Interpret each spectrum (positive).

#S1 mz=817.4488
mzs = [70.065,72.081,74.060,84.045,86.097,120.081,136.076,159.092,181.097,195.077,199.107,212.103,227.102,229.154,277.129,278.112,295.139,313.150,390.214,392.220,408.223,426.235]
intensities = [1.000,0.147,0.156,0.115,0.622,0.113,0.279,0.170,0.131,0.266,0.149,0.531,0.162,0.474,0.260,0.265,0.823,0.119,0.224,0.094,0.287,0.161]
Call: Best ion formula, uncertain: C39H61N8O11+. Confidence 0.56. RT = 2.8 min.
Assigned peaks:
229.154 C11H21N2O3+
227.102 C10H15N2O4+
212.103 C9H14N3O3+
199.107 C9H15N2O3+
195.077 C9H11N2O3+
181.097 C9H13N2O2+
159.092 C10H11N2+
136.076 C8H10NO+
86.097 C5H12N+
84.045 C4H6NO+
74.060 C3H8NO+
72.081 C4H10N+
70.065 C4H8N+

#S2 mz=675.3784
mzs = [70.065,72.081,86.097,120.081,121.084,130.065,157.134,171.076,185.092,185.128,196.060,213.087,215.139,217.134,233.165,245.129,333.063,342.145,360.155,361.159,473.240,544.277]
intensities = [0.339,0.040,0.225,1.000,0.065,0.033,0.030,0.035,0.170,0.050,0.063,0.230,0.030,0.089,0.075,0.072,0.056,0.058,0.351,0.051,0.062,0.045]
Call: Fragments with one fitting formula: 86.097 C5H12N+, 70.065 C4H8N+. No formula scored well. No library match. RT = 3.0 min

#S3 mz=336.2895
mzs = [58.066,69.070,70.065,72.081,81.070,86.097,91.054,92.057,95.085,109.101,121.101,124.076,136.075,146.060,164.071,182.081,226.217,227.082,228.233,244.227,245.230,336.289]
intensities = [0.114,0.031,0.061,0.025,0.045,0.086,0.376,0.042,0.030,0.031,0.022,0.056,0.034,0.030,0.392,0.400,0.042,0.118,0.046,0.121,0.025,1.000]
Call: Composition C21H38NO2+; not identified further. RT = 2.8 min

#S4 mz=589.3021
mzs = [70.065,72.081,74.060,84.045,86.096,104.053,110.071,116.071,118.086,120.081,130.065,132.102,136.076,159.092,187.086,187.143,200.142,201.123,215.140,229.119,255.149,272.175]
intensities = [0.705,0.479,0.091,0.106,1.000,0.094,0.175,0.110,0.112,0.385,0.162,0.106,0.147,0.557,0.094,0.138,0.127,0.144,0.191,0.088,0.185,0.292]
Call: Fragments with one fitting formula: 159.092 C10H11N2+, 136.076 C8H10NO+, 132.102 C6H14NO2+, 130.065 C9H8N+, 118.086 C5H12NO2+, 116.071 C5H10NO2+, 86.096 C5H12N+, 84.045 C4H6NO+, 74.060 C3H8NO+, 72.081 C4H10N+, 70.065 C4H8N+. No formula scored well. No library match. RT = 2.7 min

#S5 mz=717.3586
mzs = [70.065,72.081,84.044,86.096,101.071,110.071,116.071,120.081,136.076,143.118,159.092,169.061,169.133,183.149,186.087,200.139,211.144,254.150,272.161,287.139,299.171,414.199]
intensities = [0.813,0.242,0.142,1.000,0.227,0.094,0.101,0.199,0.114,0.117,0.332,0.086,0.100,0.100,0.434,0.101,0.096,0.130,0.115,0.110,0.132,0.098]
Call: Fragments with one fitting formula: 169.061 C7H9N2O3+, 159.092 C10H11N2+, 116.071 C5H10NO2+, 101.071 C4H9N2O+, 86.096 C5H12N+, 84.044 C4H6NO+, 72.081 C4H10N+, 70.065 C4H8N+. No formula scored well. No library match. RT = 2.8 min

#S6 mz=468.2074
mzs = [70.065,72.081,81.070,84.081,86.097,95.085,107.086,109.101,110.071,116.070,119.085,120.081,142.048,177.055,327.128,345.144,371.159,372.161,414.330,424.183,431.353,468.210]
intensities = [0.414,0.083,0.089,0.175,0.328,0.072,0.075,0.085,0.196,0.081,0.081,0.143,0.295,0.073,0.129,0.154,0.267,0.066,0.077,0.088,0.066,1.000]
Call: Likely formula C23H31N3O6 ([M+Na]+, ion C23H31N3NaO6+). Another ion of the same compound would help confirm this. Confidence 0.74. RT = 3.4 min.
Assigned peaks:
468.210 C23H31N3NaO6+ (precursor)
424.183 C21H27N3NaO5+
177.055 C10H9O3+
142.048 C4H9NNaO3+
119.085 C9H11+
116.070 C5H10NO2+
110.071 C5H8N3+
109.101 C8H13+
107.086 C8H11+
95.085 C7H11+
86.097 C5H12N+
84.081 C5H10N+
81.070 C6H9+
72.081 C4H10N+
70.065 C4H8N+

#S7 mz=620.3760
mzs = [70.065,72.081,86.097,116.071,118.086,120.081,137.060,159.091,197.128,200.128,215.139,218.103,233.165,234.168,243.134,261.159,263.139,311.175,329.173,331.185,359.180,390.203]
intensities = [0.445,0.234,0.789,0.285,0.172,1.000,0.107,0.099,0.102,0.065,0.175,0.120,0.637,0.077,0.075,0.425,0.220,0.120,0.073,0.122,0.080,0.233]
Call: Best ion formula, uncertain: C30H50N7O7+. Confidence 0.78. RT = 3.0 min.
Assigned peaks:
390.203 C20H28N3O5+
359.180 C16H27N2O7+
331.185 C15H27N2O6+
311.175 C19H23N2O2+
263.139 C14H19N2O3+
261.159 C15H21N2O2+
233.165 C14H21N2O+
215.139 C10H19N2O3+
200.128 C10H18NO3+
197.128 C10H17N2O2+
159.091 C10H11N2+
137.060 C8H9O2+
118.086 C5H12NO2+
116.071 C5H10NO2+
86.097 C5H12N+
72.081 C4H10N+
70.065 C4H8N+

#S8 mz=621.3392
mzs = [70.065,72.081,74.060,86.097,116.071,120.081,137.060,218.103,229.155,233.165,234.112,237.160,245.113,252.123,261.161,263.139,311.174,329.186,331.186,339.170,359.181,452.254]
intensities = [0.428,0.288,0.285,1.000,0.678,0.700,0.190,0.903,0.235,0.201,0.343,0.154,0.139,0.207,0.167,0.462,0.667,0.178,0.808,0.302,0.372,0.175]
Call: Possibly a dimer of the ion at 311.174. Fragments with one fitting formula: 116.071 C5H10NO2+, 86.097 C5H12N+, 74.060 C3H8NO+, 72.081 C4H10N+, 70.065 C4H8N+. No formula scored well. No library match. RT = 3.0 min

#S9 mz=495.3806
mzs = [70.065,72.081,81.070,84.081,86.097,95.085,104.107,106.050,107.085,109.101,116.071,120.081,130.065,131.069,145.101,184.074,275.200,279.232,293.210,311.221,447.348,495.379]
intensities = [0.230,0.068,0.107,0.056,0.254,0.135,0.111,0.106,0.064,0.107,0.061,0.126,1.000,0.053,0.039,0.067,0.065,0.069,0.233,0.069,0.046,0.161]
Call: Best ion formula, uncertain: C28H51N2O5+. A better scan would help confirm this. Confidence 0.73. RT = 3.4 min.
Assigned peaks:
495.379 C28H51N2O5+ (precursor)
311.221 C18H31O4+
293.210 C18H29O3+
279.232 C18H31O2+
275.200 C18H27O2+
130.065 C9H8N+
116.071 C5H10NO2+
109.101 C8H13+
107.085 C8H11+
106.050 C3H8NO3+
104.107 C5H14NO+
95.085 C7H11+
86.097 C5H12N+
84.081 C5H10N+
81.070 C6H9+
72.081 C4H10N+
70.065 C4H8N+

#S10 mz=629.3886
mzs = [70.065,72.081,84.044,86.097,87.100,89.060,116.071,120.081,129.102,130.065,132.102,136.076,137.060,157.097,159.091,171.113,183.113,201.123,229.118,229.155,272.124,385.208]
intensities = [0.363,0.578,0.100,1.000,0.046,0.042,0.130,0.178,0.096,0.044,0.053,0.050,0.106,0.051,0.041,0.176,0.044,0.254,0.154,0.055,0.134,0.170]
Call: Likely formula C29H52N6O9 ([M+H]+, ion C29H53N6O9+). Confidence 0.90. RT = 3.0 min.
Assigned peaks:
385.208 C17H29N4O6+
272.124 C11H18N3O5+
229.155 C11H21N2O3+
229.118 C10H17N2O4+
201.123 C9H17N2O3+
183.113 C9H15N2O2+
171.113 C8H15N2O2+
159.091 C10H11N2+
157.097 C7H13N2O2+
137.060 C8H9O2+
136.076 C8H10NO+
132.102 C6H14NO2+
130.065 C9H8N+
129.102 C6H13N2O+
116.071 C5H10NO2+
89.060 C4H9O2+
86.097 C5H12N+
84.044 C4H6NO+
72.081 C4H10N+
70.065 C4H8N+

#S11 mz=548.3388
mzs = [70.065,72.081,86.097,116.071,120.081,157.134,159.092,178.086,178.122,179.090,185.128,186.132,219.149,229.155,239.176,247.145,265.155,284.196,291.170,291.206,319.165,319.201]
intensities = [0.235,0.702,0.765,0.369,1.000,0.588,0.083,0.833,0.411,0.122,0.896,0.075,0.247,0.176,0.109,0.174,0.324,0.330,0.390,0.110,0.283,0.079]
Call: Fragments with one fitting formula: 159.092 C10H11N2+, 157.134 C8H17N2O+, 116.071 C5H10NO2+, 86.097 C5H12N+, 72.081 C4H10N+, 70.065 C4H8N+. No formula scored well. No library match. RT = 3.0 min

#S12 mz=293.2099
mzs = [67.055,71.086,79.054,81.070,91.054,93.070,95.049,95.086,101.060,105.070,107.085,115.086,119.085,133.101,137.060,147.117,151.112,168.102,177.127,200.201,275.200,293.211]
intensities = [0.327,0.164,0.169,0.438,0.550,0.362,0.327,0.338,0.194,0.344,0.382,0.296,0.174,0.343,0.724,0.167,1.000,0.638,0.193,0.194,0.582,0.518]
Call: Precursor loses H2O to 275.200. Fragments with one fitting formula: 151.112 C10H15O+, 147.117 C11H15+, 133.101 C10H13+, 119.085 C9H11+, 115.086 C5H11N2O+, 107.085 C8H11+, 105.070 C8H9+, 101.060 C5H9O2+, 95.086 C7H11+, 93.070 C7H9+, 91.054 C7H7+, 81.070 C6H9+, 79.054 C6H7+, 71.086 C5H11+, 67.055 C5H7+. No formula scored well. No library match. RT = 3.4 min

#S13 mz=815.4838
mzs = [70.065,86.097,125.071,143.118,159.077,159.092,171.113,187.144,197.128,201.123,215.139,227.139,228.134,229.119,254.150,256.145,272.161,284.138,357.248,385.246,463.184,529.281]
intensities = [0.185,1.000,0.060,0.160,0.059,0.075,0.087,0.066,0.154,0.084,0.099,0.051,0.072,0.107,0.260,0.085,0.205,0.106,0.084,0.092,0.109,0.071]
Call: Best ion formula, uncertain: C37H67N8O12+. Confidence 0.70. RT = 3.2 min.
Assigned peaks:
529.281 C19H41N6O11+
463.184 C23H29NO9+•
284.138 C16H18N3O2+
256.145 C15H18N3O+
254.150 C12H20N3O3+
228.134 C10H18N3O3+
227.139 C11H19N2O3+
215.139 C10H19N2O3+
201.123 C9H17N2O3+
197.128 C10H17N2O2+
187.144 C9H19N2O2+
171.113 C8H15N2O2+
159.092 C10H11N2+
159.077 C6H11N2O3+
143.118 C7H15N2O+
125.071 C6H9N2O+
86.097 C5H12N+
70.065 C4H8N+

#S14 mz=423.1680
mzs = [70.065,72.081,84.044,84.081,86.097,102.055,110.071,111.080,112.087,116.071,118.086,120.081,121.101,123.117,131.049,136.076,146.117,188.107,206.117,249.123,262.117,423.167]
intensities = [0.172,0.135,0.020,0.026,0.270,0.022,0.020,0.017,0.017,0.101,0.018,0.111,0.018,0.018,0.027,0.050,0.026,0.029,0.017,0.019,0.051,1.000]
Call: Likely formula C22H28N2O4 ([M+K]+, ion C22H28KN2O4+). Another ion of the same compound would help confirm this. Confidence 0.84. RT = 3.0 min.
Assigned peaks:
423.167 C22H28KN2O4+ (precursor)
249.123 C13H17N2O3+
206.117 C12H16NO2+
188.107 C12H14NO+
146.117 C7H16NO2+
136.076 C8H10NO+
131.049 C9H7O+
123.117 C9H15+
121.101 C9H13+
118.086 C5H12NO2+
116.071 C5H10NO2+
111.080 C7H11O+
102.055 C4H8NO2+
86.097 C5H12N+
84.081 C5H10N+
84.044 C4H6NO+
72.081 C4H10N+
70.065 C4H8N+

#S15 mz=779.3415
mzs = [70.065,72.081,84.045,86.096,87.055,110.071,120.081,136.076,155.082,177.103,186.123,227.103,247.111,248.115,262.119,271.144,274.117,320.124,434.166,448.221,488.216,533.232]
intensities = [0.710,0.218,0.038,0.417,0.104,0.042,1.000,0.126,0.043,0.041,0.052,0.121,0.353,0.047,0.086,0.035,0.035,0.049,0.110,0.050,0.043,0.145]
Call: Best ion formula, uncertain: C34H51N8O11S+. Confidence 0.74. RT = 2.7 min.
Assigned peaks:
262.119 C13H16N3O3+
186.123 C8H16N3O2+
177.103 C10H13N2O+
155.082 C7H11N2O2+
136.076 C8H10NO+
110.071 C5H8N3+
87.055 C3H7N2O+
86.096 C5H12N+
72.081 C4H10N+
70.065 C4H8N+

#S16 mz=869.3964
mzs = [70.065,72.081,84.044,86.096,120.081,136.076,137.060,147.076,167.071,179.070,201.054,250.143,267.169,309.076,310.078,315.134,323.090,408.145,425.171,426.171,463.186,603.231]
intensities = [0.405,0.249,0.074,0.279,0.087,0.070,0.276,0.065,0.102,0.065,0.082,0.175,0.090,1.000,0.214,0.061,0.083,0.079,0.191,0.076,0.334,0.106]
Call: Fragments with one fitting formula: 167.071 C9H11O3+, 147.076 C5H11N2O3+, 136.076 C8H10NO+, 86.096 C5H12N+, 84.044 C4H6NO+, 72.081 C4H10N+, 70.065 C4H8N+. No formula scored well. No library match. RT = 3.2 min

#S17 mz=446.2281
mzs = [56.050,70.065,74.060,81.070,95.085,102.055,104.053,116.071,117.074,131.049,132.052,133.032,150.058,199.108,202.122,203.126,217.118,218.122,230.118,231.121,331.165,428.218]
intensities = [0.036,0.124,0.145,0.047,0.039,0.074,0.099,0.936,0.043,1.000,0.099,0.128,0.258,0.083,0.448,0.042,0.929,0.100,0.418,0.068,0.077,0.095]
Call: Likely formula C23H31N3O6 ([M+H]+, ion C23H32N3O6+). Confidence 0.89. RT = 3.4 min.
Assigned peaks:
428.218 C23H30N3O5+
331.165 C18H23N2O4+
230.118 C14H16NO2+
217.118 C9H17N2O4+
202.122 C13H16NO+
199.108 C9H15N2O3+
131.049 C9H7O+
116.071 C5H10NO2+
102.055 C4H8NO2+
81.070 C6H9+
74.060 C3H8NO+
70.065 C4H8N+
Structure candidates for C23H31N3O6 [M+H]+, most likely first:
CC(C)C(NC(=O)C=Cc1ccccc1)C(=O)NC(C(=O)N1CCCC1C(=O)O)C(C)O (in silico): 12%
not listed: 88%

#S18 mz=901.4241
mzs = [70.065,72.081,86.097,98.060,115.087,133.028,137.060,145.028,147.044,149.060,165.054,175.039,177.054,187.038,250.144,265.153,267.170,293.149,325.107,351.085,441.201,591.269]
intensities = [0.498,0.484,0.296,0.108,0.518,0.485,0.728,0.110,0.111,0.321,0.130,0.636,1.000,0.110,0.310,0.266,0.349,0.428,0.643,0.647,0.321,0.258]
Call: Fragments with one fitting formula: 115.087 C5H11N2O+, 98.060 C5H8NO+, 86.097 C5H12N+, 72.081 C4H10N+, 70.065 C4H8N+. No formula scored well. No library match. RT = 3.3 min

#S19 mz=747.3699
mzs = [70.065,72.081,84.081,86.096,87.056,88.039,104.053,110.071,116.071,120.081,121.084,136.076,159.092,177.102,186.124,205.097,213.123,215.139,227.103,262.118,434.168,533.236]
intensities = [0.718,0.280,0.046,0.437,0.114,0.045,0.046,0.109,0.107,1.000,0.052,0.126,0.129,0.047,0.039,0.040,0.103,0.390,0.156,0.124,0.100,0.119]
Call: Fragments with one fitting formula: 116.071 C5H10NO2+, 87.056 C3H7N2O+, 86.096 C5H12N+, 72.081 C4H10N+, 70.065 C4H8N+. No formula scored well. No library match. RT = 2.7 min

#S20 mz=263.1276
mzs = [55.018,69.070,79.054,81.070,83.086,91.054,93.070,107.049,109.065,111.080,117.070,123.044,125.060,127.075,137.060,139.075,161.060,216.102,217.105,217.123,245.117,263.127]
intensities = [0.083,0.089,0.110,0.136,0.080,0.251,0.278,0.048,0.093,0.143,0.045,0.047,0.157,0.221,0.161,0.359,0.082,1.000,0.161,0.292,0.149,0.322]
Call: Likely formula C15H18O4 ([M+H]+, ion C15H19O4+). Confidence 0.89. RT = 2.9 min.
Assigned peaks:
263.127 C15H19O4+ (precursor)
245.117 C15H17O3+
217.123 C14H17O2+
161.060 C10H9O2+
139.075 C8H11O2+
137.060 C8H9O2+
127.075 C7H11O2+
125.060 C7H9O2+
123.044 C7H7O2+
117.070 C9H9+
111.080 C7H11O+
109.065 C7H9O+
107.049 C7H7O+
93.070 C7H9+
91.054 C7H7+
83.086 C6H11+
81.070 C6H9+
79.054 C6H7+
69.070 C5H9+
55.018 C3H3O+

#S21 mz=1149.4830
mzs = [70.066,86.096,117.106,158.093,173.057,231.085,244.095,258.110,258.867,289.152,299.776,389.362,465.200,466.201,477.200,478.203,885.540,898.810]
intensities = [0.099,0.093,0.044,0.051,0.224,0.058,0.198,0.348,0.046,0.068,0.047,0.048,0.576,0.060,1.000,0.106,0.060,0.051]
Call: Fragments with one fitting formula: 86.096 C5H12N+, 70.066 C4H8N+. No formula scored well. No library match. RT = 3.4 min

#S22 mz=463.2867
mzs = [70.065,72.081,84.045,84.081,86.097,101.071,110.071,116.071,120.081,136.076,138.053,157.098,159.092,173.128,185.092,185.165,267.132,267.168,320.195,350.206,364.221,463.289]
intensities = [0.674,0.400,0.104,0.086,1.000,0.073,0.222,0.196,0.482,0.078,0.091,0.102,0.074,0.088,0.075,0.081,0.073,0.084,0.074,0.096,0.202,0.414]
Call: Likely formula C22H40N4O5 ([M+Na]+, ion C22H40N4NaO5+). Confidence 0.72. RT = 2.6 min.
Assigned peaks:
463.289 C22H40N4NaO5+ (precursor)
364.221 C17H31N3NaO4+
320.195 C15H27N3NaO3+
267.168 C12H24N2NaO3+
267.132 C11H20N2NaO4+
185.165 C10H21N2O+
185.092 C8H13N2O3+
173.128 C8H17N2O2+
159.092 C10H11N2+
157.098 C7H13N2O2+
138.053 C5H9NNaO2+
136.076 C8H10NO+
116.071 C5H10NO2+
110.071 C5H8N3+
101.071 C4H9N2O+
86.097 C5H12N+
84.081 C5H10N+
84.045 C4H6NO+
72.081 C4H10N+
70.065 C4H8N+

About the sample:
Organism: Mus musculus
Mass spectrometer: Q Exactive
Preparation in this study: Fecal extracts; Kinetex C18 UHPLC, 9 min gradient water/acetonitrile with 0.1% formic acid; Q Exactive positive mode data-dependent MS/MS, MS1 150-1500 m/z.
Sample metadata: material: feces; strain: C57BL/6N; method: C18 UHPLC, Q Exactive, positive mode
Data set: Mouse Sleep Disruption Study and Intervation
